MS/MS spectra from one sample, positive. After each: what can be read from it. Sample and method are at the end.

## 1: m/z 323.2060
**VS above 50% of base peak** 126.0914; 131.0703 [C6H11O3+]
**S 15-50%** 83.0861 [C6H11+]; 117.0912 [C6H13O2+]; 166.0862; 291.1701
**M 4-15%** 81.0704 [C6H9+]; 91.0395 [C3H7O3+]; 117.0548 [C5H9O3+]; 198.1127; 199.1116; 203.1061; 217.1221; 245.1173; 259.1331; 263.1281; 305.1389; 305.1755
Annotation: Likely formula C15H30O7 ([M+H]+, ion C15H31O7+). This scan alone may not settle the call. Eluted at 376 s.

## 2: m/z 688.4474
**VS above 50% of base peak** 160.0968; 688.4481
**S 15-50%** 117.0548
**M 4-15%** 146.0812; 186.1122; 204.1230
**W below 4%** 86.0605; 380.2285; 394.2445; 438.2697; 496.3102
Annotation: Tentative formulas, best first: C32H66NO14+, score 0.85. Under C32H66NO14+: peaks explained: 438.2697 C20H40NO9+, 380.2285 C17H34NO8+, 204.1230 C9H18NO4+, 186.1122 C9H16NO3+, 160.0968 C7H14NO3+, 146.0812 C6H12NO3+, 117.0548 C5H9O3+. Eluted at 378 s.

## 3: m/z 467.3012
**VS above 50% of base peak** 155.1178 [C8H15N2O+]; 285.1960 [C18H25N2O+]
**S 15-50%** 183.1128 [C9H15N2O2+]; 250.1588 [C18H20N+]; 268.1694 [C18H22NO+]
**W below 4%** 117.0701; 120.0809
Annotation: [M+H]+ of C27H38N4O3; best candidate, uncertain: CC(C)C(C(=O)NC(Cc1ccccc1)CC(O)C(N)Cc1ccccc1)N1CCCNC1=O. Eluted at 379 s.
Possible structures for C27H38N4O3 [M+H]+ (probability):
- 0.56 CC(C)C(C(=O)NC(Cc1ccccc1)CC(O)C(N)Cc1ccccc1)N1CCCNC1=O
- 0.44 not listed

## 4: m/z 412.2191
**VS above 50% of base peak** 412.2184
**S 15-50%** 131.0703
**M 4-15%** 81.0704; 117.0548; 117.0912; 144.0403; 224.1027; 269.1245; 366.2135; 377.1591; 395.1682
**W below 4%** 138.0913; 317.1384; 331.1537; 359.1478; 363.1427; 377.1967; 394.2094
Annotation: Neutral losses: CH2O2 to 366.2135. Small ions: 138.0913 C8H12NO+, 131.0703 C6H11O3+, 117.0912 C6H13O2+, 117.0548 C5H9O3+. Eluted at 380 s.

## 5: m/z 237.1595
**VS above 50% of base peak** 112.0759 [C6H10NO+]; 237.1609 [C13H21N2O2+ precursor]
**S 15-50%** 126.0914 [C7H12NO+]
**M 4-15%** 83.0861 [C6H11+]; 107.0858 [C8H11+]; 131.0855 [C10H11+]; 135.0805 [C9H11O+]; 145.1010 [C11H13+ (loss of C2H8N2O2)]; 149.0960 [C10H13O+ (loss of C3H8N2O)]; 150.0913 [C9H12NO+ (loss of C4H9NO)]; 159.1167 [C12H15+ (loss of CH6N2O2)]; 163.0752 [C10H11O2+ (loss of C3H10N2)]; 163.1116 [C11H15O+ (loss of C2H6N2O)]; 164.1068 [C10H14NO+ (loss of C3H7NO)]; 177.0906 [C11H13O2+ (loss of C2H8N2)]; 177.1278 [C12H17O+ (loss of CH4N2O)]; 191.1064 [C12H15O2+ (loss of CH6N2)]; 219.1369
Annotation: Best ion formula, uncertain: C13H21N2O2+. Eluted at 383 s.

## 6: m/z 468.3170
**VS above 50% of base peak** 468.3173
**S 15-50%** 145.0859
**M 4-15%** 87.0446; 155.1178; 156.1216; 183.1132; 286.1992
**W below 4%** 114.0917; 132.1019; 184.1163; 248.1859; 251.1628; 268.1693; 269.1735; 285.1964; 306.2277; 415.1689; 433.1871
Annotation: Small ions: 155.1178 C8H15N2O+, 145.0859 C7H13O3+, 132.1019 C6H14NO2+, 114.0917 C6H12NO+. Eluted at 385 s.

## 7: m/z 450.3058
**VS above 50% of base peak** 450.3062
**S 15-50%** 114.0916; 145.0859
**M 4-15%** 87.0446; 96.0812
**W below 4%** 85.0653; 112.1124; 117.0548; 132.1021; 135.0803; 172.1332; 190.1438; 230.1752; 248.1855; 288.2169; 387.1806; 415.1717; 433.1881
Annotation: Small ions: 172.1332 C9H18NO2+, 145.0859 C7H13O3+, 135.0803 C9H11O+, 132.1021 C6H14NO2+, 117.0548 C5H9O3+, 114.0916 C6H12NO+, 112.1124 C7H14N+, 96.0812 C6H10N+. Eluted at 386 s.

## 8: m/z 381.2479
**VS above 50% of base peak** 131.0704 [C6H11O3+]
**S 15-50%** 103.0757 [C5H11O2+]
**M 4-15%** 85.0653 [C5H9O+]; 109.0652 [C7H9O+]; 117.0548 [C5H9O3+]; 117.0913 [C6H13O2+]; 126.0915; 135.0805 [C9H11O+]; 164.0702; 181.0859 [C10H13O3+]; 224.0918; 274.1434; 303.1598; 306.1698; 317.1448; 345.1708; 349.1735; 363.1842
Annotation: Best ion formula, uncertain: C18H37O8+. Eluted at 386 s.

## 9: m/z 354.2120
**VS above 50% of base peak** 131.0703 [C6H11O3+]; 141.0910 [C8H13O2+]; 145.0859 [C7H13O3+]
**S 15-50%** 117.0548 [C5H9O3+]
**M 4-15%** 87.0445 [C4H7O2+]; 103.0757 [C5H11O2+]; 127.1230; 143.1066 [C8H15O2+]; 153.1020; 231.1380; 259.1323; 273.1479; 277.1429; 291.1581; 301.1425; 319.1529; 336.1927; 337.1636
Annotation: Best ion formula, uncertain: C15H32NO8+. Eluted at 387 s.

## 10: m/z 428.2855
**VS above 50% of base peak** 117.0548 [C5H9O3+]; 131.0703 [C6H11O3+]
**S 15-50%** 145.0859 [C7H13O3+]
**M 4-15%** 87.0446 [C4H7O2+]; 89.0602 [C4H9O2+]; 103.0757 [C5H11O2+]; 117.0911 [C6H13O2+]; 161.0808 [C7H13O4+]; 175.0966 [C8H15O4+]
**W below 4%** 101.0601; 115.0756; 133.0859; 147.1015; 161.1171; 175.1326
Annotation: Likely formula C19H38O9 ([M+NH4]+, ion C19H42NO9+). Eluted at 388 s.
Possible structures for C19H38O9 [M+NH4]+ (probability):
- 0.18 COC(=O)CCOCCOCCOCCOCCOCCOCCOC(C)C
- 0.14 CCOCCOCCOCCOCCOCCOCCOCCC(=O)OCC
- 0.68 not listed

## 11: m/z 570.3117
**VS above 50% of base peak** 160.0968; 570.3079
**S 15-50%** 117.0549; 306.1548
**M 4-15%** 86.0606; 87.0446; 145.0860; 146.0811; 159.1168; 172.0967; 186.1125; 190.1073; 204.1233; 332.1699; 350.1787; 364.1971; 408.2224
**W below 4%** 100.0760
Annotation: Tentative formulas, best first: C25H48NO13+, score 0.89. Under C25H48NO13+: peaks explained: 408.2224 C18H34NO9+, 364.1971 C16H30NO8+, 332.1699 C15H26NO7+, 306.1548 C13H24NO7+, 204.1233 C9H18NO4+, 190.1073 C8H16NO4+, 186.1125 C9H16NO3+, 172.0967 C8H14NO3+, 160.0968 C7H14NO3+, 159.1168 C12H15+, 146.0811 C6H12NO3+, 145.0860 C7H13O3+, 117.0549 C5H9O3+, 87.0446 C4H7O2+, 86.0606 C4H8NO+. Eluted at 390 s.

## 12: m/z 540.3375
**VS above 50% of base peak** 540.3390 [C25H50NO11+ precursor]
**S 15-50%** 84.0813 [C5H10N+]; 218.1023 [C9H16NO5+]
**M 4-15%** 87.0446 [C4H7O2+]; 88.0763 [C4H10NO+]; 102.0917 [C5H12NO+]; 117.0549 [C5H9O3+]; 145.0859 [C7H13O3+]; 160.0968 [C7H14NO3+]; 160.1330 [C8H18NO2+]; 190.1074 [C8H16NO4+]; 244.1182 [C11H18NO5+]; 246.1698 [C12H24NO4+]; 262.1293 [C11H20NO6+]; 320.2083
**W below 4%** 169.0973; 188.1281 [C9H18NO3+]; 304.2118 [C15H30NO5+]
Annotation: Best ion formula, uncertain: C25H50NO11+. Another ion of the same compound would help confirm this. Eluted at 391 s.

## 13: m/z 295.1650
**VS above 50% of base peak** 170.0811 [C8H12NO3+]; 295.1655 [C15H23N2O4+ precursor]
**S 15-50%** 126.0914 [C7H12NO+]; 138.0549 [C7H8NO2+]; 263.1394 [C14H19N2O3+ (loss of CH4O)]
**M 4-15%** 83.0861 [C6H11+]; 110.0603 [C6H8NO+]; 140.1068 [C8H14NO+]; 161.0959 [C11H13O+]; 175.0753 [C11H11O2+]; 175.1115 [C12H15O+]; 189.1271 [C13H17O+]; 203.1059 [C13H15O2+ (loss of C2H8N2O2)]; 217.1221 [C14H17O2+ (loss of CH6N2O2)]; 235.1351; 245.1169; 277.1485
**W below 4%** 231.1378
Annotation: Best ion formula, uncertain: C15H23N2O4+. Eluted at 392 s.

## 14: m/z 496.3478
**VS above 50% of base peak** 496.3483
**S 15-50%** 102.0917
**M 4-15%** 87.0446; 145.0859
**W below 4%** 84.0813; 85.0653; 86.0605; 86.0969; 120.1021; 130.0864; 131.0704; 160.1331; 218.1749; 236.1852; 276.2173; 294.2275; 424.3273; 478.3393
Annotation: Small ions: 160.1331 C8H18NO2+, 145.0859 C7H13O3+, 131.0704 C6H11O3+, 130.0864 C6H12NO2+, 102.0917 C5H12NO+. Eluted at 395 s.

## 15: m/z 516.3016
**VS above 50% of base peak** 117.0548 [C5H9O3+]; 131.0703 [C6H11O3+]
**M 4-15%** 87.0446 [C4H7O2+]; 89.0602 [C4H9O2+]; 117.0911 [C6H13O2+]; 133.0859 [C6H13O3+]; 145.0859 [C7H13O3+]; 161.0808 [C7H13O4+]; 175.0965 [C8H15O4+]
**W below 4%** 101.0601; 103.0757; 115.0756; 147.1015; 191.1273; 516.3052 [C22H46NO12+ precursor]
Annotation: Likely formula C22H42O12 ([M+NH4]+, ion C22H46NO12+). Eluted at 397 s.

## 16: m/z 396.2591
**VS above 50% of base peak** 131.0704 [C6H11O3+]
**S 15-50%** 115.0756 [C6H11O2+]
**M 4-15%** 97.0652 [C6H9O+]; 103.0757 [C5H11O2+]
**W below 4%** 117.0912; 189.1121; 361.1635; 379.1741
Annotation: Best ion formula, uncertain: C18H38NO8+. Eluted at 398 s.

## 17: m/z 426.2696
**VS above 50% of base peak** 115.0756 [C6H11O2+]; 117.0548 [C5H9O3+]; 131.0703 [C6H11O3+]; 157.0495 [C7H9O4+]
**S 15-50%** 97.0652 [C6H9O+]; 98.0063; 101.0601 [C5H9O2+]; 103.0393 [C4H7O3+]; 117.0912 [C6H13O2+]; 129.0547 [C6H9O3+]; 145.0860 [C7H13O3+]; 159.0653 [C7H11O4+]; 161.0809 [C7H13O4+]; 391.1747
**M 4-15%** 331.1542; 345.1699; 373.1644; 409.1848
Annotation: Best ion formula, uncertain: C19H40NO9+. Eluted at 399 s.

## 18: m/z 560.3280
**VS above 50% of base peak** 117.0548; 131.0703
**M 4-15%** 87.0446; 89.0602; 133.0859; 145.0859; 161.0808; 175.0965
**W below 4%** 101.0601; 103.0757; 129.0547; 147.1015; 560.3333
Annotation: Small ions: 161.0808 C7H13O4+, 145.0859 C7H13O3+, 133.0859 C6H13O3+, 131.0703 C6H11O3+, 117.0548 C5H9O3+, 89.0602 C4H9O2+. Tentative formulas, best first: C24H50NO13+, score 0.48. Eluted at 399 s.

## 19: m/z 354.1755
**VS above 50% of base peak** 113.0963 [C7H13O+]; 157.0858 [C8H13O3+]; 171.1014 [C9H15O3+]
**S 15-50%** 81.0704 [C6H9+]; 99.0808 [C6H11O+]; 145.0858 [C7H13O3+]
**M 4-15%** 79.0548 [C6H7+]; 85.0653 [C5H9O+]; 87.0445 [C4H7O2+]; 116.0708; 131.0703 [C6H11O3+]; 143.0703 [C7H11O3+]; 319.1532; 337.1537
**W below 4%** 103.0394; 117.0548; 294.1336; 322.1646
Annotation: Likely formula C14H24O9 ([M+NH4]+, ion C14H28NO9+). This scan alone may not settle the call. Eluted at 399 s.

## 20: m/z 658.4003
**VS above 50% of base peak** 160.0967 [C7H14NO3+]; 658.4004 [C30H60NO14+ precursor]
**S 15-50%** 117.0548 [C5H9O3+]
**M 4-15%** 86.0605 [C4H8NO+]; 87.0446 [C4H7O2+]; 132.1019 [C6H14NO2+]; 145.0859 [C7H13O3+]; 146.0811 [C6H12NO3+]; 186.1124 [C9H16NO3+]; 204.1229 [C9H18NO4+]; 380.2277 [C17H34NO8+]
**W below 4%** 100.0761 [C5H10NO+]; 172.0966 [C8H14NO3+]; 190.1073 [C8H16NO4+]; 336.2012; 362.2177; 438.2693; 640.3898
Annotation: Best ion formula, uncertain: C30H60NO14+. Eluted at 401 s.

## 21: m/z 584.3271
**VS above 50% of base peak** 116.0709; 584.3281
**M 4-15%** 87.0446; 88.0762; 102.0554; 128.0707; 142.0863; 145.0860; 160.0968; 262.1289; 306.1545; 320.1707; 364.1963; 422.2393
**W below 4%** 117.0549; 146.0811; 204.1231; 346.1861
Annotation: Tentative formulas, best first: C26H50NO13+, score 0.60. Under C26H50NO13+: peaks explained: 422.2393 C19H36NO9+, 364.1963 C16H30NO8+, 320.1707 C14H26NO7+, 306.1545 C13H24NO7+, 262.1289 C11H20NO6+, 160.0968 C7H14NO3+, 145.0860 C7H13O3+, 87.0446 C4H7O2+. Eluted at 403 s.

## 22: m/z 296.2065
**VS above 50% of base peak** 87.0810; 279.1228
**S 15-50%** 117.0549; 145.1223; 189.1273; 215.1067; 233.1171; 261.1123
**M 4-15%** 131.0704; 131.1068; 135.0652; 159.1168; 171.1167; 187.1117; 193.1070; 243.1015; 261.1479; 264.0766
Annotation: Likely formula C13H26O6 ([M+NH4]+, ion C13H30NO6+). Much of the strong signal is not assigned to this ion. Eluted at 403 s.

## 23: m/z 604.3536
**VS above 50% of base peak** 117.0548 [C5H9O3+]; 131.0703 [C6H11O3+]
**M 4-15%** 87.0446 [C4H7O2+]; 89.0602 [C4H9O2+]; 133.0859 [C6H13O3+]; 145.0859 [C7H13O3+]; 161.0808 [C7H13O4+]; 175.0965 [C8H15O4+]
**W below 4%** 103.0758; 129.0547
Annotation: Best ion formula, uncertain: C26H54NO14+. Eluted at 404 s.

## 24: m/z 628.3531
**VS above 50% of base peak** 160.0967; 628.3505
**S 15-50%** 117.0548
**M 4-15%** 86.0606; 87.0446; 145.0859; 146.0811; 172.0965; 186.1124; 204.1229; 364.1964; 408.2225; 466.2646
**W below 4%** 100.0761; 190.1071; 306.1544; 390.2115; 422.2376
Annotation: Tentative formulas, best first: C28H54NO14+, score 0.86. Under C28H54NO14+: fragments: 466.2646 C21H40NO10+, 408.2225 C18H34NO9+, 364.1964 C16H30NO8+, 204.1229 C9H18NO4+, 186.1124 C9H16NO3+, 172.0965 C8H14NO3+, 160.0967 C7H14NO3+, 146.0811 C6H12NO3+, 145.0859 C7H13O3+, 117.0548 C5H9O3+, 87.0446 C4H7O2+, 86.0606 C4H8NO+. Eluted at 405 s.

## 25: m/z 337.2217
**VS above 50% of base peak** 145.0859 [C7H13O3+]
**S 15-50%** 81.0704 [C6H9+]; 85.0653 [C5H9O+]; 87.0445 [C4H7O2+]; 99.0808 [C6H11O+]; 113.0963 [C7H13O+]; 117.0912 [C6H13O2+]; 157.0859 [C8H13O3+]; 171.1015 [C9H15O3+]; 259.1336; 319.1537
**M 4-15%** 159.1167 [C12H15+]; 213.1272; 217.1218; 231.1373; 287.1288; 301.1431; 305.1440
Annotation: Best ion formula, uncertain: C16H33O7+. Another ion of the same compound would help confirm this. Eluted at 406 s.

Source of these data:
Source given for the study: environmental samples
Mass spectrometer: Q Exactive
Preparation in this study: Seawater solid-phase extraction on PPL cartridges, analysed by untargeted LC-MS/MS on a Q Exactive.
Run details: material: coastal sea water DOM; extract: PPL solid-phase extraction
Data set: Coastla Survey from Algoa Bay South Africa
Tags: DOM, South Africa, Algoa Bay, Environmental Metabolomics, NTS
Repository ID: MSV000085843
